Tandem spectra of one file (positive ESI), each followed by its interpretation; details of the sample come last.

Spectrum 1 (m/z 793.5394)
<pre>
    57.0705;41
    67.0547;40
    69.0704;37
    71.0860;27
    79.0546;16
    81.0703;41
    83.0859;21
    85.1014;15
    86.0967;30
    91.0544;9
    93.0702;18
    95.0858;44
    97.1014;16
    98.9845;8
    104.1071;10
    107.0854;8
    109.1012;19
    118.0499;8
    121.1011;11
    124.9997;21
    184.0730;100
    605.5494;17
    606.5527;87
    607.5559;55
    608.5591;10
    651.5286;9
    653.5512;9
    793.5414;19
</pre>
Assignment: Fragments with one fitting formula: 121.1011 C9H13+, 118.0499 C4H8NO3+, 109.1012 C8H13+, 107.0854 C8H11+, 104.1071 C5H14NO+, 97.1014 C7H13+, 95.0858 C7H11+, 93.0702 C7H9+, 91.0544 C7H7+, 86.0967 C5H12N+, 85.1014 C6H13+, 83.0859 C6H11+, 81.0703 C6H9+, 79.0546 C6H7+, 71.0860 C5H11+, 69.0704 C5H9+, 67.0547 C5H7+, 57.0705 C4H9+. Eluted at 4.2 min.

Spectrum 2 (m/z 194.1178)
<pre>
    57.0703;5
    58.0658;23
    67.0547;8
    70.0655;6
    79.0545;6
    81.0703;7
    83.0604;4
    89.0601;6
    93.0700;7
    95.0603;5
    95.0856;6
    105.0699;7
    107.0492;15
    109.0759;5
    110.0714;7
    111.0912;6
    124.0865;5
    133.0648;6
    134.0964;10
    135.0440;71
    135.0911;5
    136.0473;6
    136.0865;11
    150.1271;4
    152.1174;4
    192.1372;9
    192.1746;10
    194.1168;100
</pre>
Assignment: Likely formula C11H15NO2 ([M+H]+, ion C11H16NO2+). (p = 0.79). Eluted at 4.2 min.
Annotated peaks: 57.0703 = C4H9+ | 58.0658 = C3H8N+ | 67.0547 = C5H7+ | 70.0655 = C4H8N+ | 79.0545 = C6H7+ | 81.0703 = C6H9+ | 93.0700 = C7H9+ | 95.0856 = C7H11+ | 105.0699 = C8H9+ | 107.0492 = C7H7O+ | 133.0648 = C9H9O+ | 134.0964 = C9H12N+ | 135.0440 = C8H7O2+ | 150.1271 = C10H16N+ | 194.1168 = C11H16NO2+ (precursor)

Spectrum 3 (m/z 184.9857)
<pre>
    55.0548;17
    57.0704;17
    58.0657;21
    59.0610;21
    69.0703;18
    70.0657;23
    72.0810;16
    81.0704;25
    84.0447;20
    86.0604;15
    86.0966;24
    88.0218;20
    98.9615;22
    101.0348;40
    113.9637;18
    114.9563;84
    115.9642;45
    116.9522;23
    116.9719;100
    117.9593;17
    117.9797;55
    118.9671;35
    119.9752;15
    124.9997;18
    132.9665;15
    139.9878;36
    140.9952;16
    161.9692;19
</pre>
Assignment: Reads as inorganic or metal-containing ion. This scan alone may not settle the call. (p = 0.78). Eluted at 4.2 min.

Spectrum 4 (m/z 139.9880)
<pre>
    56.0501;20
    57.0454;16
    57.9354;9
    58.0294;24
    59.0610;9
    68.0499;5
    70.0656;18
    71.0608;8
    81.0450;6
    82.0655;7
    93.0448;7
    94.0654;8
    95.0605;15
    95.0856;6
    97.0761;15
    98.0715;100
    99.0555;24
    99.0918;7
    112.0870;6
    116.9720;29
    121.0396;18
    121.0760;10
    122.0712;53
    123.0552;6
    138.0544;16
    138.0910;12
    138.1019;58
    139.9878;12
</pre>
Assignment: Not annotated. Eluted at 4.2 min.

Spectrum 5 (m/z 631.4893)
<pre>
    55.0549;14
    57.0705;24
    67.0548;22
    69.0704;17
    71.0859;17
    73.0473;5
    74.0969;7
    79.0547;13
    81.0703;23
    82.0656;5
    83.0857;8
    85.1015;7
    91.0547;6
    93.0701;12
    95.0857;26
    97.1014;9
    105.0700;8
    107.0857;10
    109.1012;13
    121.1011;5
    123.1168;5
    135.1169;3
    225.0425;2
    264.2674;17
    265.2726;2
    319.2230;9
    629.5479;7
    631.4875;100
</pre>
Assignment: Candidate ion formulas, none certain: C34H67N2O8+ (90% of fragment height). Under C34H67N2O8+: main product ions: 319.2230 C15H31N2O5+, 135.1169 C10H15+, 123.1168 C9H15+, 121.1011 C9H13+, 109.1012 C8H13+, 107.0857 C8H11+, 105.0700 C8H9+, 97.1014 C7H13+, 95.0857 C7H11+, 93.0701 C7H9+, 91.0547 C7H7+, 85.1015 C6H13+, 83.0857 C6H11+, 82.0656 C5H8N+, 81.0703 C6H9+, 79.0547 C6H7+, 74.0969 C4H12N+, 71.0859 C5H11+, 69.0704 C5H9+, 67.0548 C5H7+, 57.0705 C4H9+, 55.0549 C4H7+. Eluted at 4.1 min.

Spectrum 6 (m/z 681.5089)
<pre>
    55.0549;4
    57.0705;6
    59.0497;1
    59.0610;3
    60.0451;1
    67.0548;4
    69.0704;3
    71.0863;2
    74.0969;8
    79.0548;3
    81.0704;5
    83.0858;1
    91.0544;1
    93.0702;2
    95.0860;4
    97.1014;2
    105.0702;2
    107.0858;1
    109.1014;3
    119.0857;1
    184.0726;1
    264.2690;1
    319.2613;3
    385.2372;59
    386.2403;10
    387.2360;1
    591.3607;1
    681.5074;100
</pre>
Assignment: Tentative composition C43H69O6+. (p = 0.57). Eluted at 4.1 min.
Annotated peaks: 55.0549 = C4H7+ | 57.0705 = C4H9+ | 67.0548 = C5H7+ | 69.0704 = C5H9+ | 79.0548 = C6H7+ | 81.0704 = C6H9+ | 95.0860 = C7H11+ | 109.1014 = C8H13+ | 385.2372 = C24H33O4+ | 681.5074 = C43H69O6+ (precursor)

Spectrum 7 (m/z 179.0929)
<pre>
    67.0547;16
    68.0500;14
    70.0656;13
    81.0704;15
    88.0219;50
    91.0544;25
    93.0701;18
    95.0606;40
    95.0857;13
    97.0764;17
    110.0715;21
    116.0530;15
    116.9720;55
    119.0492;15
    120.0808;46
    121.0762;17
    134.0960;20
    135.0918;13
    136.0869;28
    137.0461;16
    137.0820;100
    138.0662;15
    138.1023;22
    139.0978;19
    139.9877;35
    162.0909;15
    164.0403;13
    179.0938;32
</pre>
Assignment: Likely formula C8H10N4O ([M+H]+, ion C8H11N4O+). This scan alone may not settle the call. (p = 0.83). Eluted at 4.1 min.
Structure candidates for C8H10N4O [M+H]+, most likely first: Cc1nc(N)nc2c1CCC(=O)N2 (7%) | Oc1cnc(N2C=CNCC2)nc1 (in silico) (3%) | something else (90%)
Annotated peaks: 67.0547 = C5H7+ | 68.0500 = C4H6N+ | 70.0656 = C4H8N+ | 81.0704 = C6H9+ | 95.0606 = C5H7N2+ | 97.0764 = C5H9N2+ | 110.0715 = C5H8N3+ | 121.0762 = C7H9N2+ | 136.0869 = C7H10N3+ | 137.0461 = C5H5N4O+ | 137.0820 = C6H9N4+ | 138.0662 = C6H8N3O+ | 162.0909 = C8H10N4+• | 179.0938 = C8H11N4O+ (precursor)

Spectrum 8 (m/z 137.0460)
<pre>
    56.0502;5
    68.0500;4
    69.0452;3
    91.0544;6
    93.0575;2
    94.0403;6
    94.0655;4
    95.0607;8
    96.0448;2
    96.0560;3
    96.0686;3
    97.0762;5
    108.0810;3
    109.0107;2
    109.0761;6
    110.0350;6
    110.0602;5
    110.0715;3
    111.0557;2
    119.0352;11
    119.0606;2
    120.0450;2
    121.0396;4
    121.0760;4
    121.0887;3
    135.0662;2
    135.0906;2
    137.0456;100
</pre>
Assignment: Likely formula C5H4N4O ([M+H]+, ion C5H5N4O+). Eluted at 4.2 min.

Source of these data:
MS platform: Q Exactive Plus
Preparation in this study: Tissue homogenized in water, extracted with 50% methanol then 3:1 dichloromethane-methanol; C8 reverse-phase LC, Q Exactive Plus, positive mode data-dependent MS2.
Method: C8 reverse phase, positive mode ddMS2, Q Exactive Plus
Run type: standard
Project: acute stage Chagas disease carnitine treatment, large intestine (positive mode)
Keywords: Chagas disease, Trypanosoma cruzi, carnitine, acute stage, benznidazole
